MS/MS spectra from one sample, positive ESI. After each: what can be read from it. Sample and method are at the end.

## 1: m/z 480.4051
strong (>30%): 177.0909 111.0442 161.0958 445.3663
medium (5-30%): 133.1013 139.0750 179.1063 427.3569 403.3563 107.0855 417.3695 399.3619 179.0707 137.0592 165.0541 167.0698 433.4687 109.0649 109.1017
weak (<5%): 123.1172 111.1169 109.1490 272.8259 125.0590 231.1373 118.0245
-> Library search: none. No formula scored well. By mass alone: 133.1013 C10H13+, 111.0442 C6H7O2+, 109.1017 C8H13+, 109.0649 C7H9O+, 107.0855 C8H11+. RT = 493 s

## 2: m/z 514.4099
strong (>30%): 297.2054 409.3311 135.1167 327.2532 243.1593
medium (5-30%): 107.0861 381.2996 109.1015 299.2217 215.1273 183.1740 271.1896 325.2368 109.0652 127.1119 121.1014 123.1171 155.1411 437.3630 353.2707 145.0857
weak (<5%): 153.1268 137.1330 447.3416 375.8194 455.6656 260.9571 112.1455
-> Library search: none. No formula scored well. By mass alone: 145.0857 C7H13O3+, 135.1167 C10H15+, 127.1119 C8H15O+, 123.1171 C9H15+, 109.1015 C8H13+, 109.0652 C7H9O+, 107.0861 C8H11+. RT = 493 s

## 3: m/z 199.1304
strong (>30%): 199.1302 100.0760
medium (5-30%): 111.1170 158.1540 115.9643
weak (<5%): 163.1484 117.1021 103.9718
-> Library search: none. No formula scored well. RT = 493 s

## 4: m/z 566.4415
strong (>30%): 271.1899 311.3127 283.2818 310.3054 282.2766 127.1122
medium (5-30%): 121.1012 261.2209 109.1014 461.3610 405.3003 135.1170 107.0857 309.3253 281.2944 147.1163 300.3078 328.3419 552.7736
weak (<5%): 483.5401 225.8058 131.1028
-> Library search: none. No formula scored well. By mass alone: 147.1163 C11H15+, 135.1170 C10H15+, 127.1122 C8H15O+, 109.1014 C8H13+, 107.0857 C8H11+. RT = 498 s

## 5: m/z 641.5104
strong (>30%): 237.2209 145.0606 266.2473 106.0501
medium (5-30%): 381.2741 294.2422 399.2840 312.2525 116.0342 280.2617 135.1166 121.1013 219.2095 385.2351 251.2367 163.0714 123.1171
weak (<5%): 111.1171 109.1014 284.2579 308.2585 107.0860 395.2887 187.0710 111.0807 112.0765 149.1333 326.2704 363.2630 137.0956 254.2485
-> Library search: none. No formula scored well. By mass alone: 145.0606 C5H9N2O3+, 135.1166 C10H15+, 123.1171 C9H15+, 116.0342 C4H6NO3+, 106.0501 C3H8NO3+. RT = 502 s

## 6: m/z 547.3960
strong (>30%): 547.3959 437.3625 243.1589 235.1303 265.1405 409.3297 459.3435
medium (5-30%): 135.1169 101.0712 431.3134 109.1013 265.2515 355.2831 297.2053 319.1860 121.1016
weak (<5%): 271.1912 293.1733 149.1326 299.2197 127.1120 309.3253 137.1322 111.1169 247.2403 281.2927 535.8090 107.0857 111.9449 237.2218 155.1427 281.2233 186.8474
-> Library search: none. No formula scored well. By mass alone: 149.1326 C11H17+, 135.1169 C10H15+, 109.1013 C8H13+, 101.0712 C4H9N2O+. RT = 507 s

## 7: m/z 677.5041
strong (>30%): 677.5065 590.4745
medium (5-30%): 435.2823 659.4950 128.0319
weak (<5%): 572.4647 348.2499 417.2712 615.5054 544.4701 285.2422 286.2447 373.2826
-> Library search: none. No formula scored well. RT = 508 s

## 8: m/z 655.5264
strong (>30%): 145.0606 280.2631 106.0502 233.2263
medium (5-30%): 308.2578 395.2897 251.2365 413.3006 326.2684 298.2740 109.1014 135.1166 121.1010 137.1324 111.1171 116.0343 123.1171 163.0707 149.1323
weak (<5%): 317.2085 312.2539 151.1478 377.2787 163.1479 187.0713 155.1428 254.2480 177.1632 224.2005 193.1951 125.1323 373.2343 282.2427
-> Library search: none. No formula scored well. By mass alone: 149.1323 C11H17+, 145.0606 C5H9N2O3+, 137.1324 C10H17+, 135.1166 C10H15+, 123.1171 C9H15+, 116.0343 C4H6NO3+, 111.1171 C8H15+, 109.1014 C8H13+, 106.0502 C3H8NO3+. RT = 508 s

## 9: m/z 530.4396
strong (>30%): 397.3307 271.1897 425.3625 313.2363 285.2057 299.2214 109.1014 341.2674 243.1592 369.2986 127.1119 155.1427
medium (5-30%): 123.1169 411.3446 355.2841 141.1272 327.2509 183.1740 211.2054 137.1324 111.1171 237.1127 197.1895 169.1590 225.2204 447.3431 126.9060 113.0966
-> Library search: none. No formula scored well. By mass alone: 169.1590 C11H21O+, 141.1272 C9H17O+, 137.1324 C10H17+, 127.1119 C8H15O+, 123.1169 C9H15+, 113.0966 C7H13O+, 111.1171 C8H15+, 109.1014 C8H13+. RT = 511 s

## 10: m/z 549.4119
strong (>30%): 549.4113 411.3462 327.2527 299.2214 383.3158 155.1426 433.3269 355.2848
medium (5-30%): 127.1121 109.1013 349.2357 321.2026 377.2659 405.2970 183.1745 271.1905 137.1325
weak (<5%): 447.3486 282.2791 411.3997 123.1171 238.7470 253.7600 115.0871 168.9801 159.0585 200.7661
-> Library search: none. No formula scored well. By mass alone: 137.1325 C10H17+, 127.1121 C8H15O+, 109.1013 C8H13+. RT = 517 s

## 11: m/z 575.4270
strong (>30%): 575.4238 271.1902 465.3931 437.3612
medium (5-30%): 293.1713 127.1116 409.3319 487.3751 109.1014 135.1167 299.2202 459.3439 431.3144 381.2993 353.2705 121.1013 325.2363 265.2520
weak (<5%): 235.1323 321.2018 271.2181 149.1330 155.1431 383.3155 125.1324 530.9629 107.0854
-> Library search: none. No formula scored well. By mass alone: 155.1431 C10H19O+, 149.1330 C11H17+, 135.1167 C10H15+, 127.1116 C8H15O+, 125.1324 C9H17+, 109.1014 C8H13+, 107.0854 C8H11+. RT = 519 s

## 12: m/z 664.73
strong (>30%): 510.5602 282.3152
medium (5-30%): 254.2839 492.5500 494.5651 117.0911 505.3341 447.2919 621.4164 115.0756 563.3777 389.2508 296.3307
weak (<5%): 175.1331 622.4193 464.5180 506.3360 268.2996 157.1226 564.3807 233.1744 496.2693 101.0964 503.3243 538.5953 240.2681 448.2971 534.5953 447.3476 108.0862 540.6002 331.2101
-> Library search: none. No formula scored well. By mass alone: 117.0911 C6H13O2+, 115.0756 C6H11O2+. RT = 522 s

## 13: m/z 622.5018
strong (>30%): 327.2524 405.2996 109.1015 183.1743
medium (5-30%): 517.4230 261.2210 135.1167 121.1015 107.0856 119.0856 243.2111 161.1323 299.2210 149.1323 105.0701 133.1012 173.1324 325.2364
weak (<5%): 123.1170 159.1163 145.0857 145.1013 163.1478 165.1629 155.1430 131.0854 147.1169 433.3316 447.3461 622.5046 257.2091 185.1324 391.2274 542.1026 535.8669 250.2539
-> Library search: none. No formula scored well. By mass alone: 173.1324 C13H17+, 161.1323 C12H17+, 149.1323 C11H17+, 135.1167 C10H15+, 133.1012 C10H13+, 119.0856 C9H11+, 109.1015 C8H13+, 107.0856 C8H11+, 105.0701 C8H9+. RT = 523 s

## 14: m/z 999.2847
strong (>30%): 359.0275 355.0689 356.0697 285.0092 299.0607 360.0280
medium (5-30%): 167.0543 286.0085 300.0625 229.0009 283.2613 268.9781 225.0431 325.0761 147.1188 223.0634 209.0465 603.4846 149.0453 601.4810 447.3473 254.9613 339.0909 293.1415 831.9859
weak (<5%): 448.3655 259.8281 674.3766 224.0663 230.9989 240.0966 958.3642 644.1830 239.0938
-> Reads as siloxane background ion. Confidence 0.95. RT = 536 s

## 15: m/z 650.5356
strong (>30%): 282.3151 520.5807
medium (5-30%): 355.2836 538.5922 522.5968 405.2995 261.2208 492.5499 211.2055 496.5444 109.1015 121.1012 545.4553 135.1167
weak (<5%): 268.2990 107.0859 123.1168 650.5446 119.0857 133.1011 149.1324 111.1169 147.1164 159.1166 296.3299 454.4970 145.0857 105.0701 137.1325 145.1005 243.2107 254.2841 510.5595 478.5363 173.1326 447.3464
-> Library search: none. No formula scored well. By mass alone: 135.1167 C10H15+, 109.1015 C8H13+. RT = 538 s

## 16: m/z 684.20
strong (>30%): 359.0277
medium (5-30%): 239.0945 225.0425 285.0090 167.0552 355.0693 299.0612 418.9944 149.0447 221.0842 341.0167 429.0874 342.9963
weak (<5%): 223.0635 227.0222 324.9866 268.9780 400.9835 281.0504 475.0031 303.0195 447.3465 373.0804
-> Reads as siloxane background ion. Confidence 0.95. RT = 539 s

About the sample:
Organisms in the study include: Homo sapiens, Felis catus
Mass spectrometer: qExactive
Sample: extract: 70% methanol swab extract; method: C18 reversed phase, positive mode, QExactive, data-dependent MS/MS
Project: Fermentation Festival Samples GNPS
Repository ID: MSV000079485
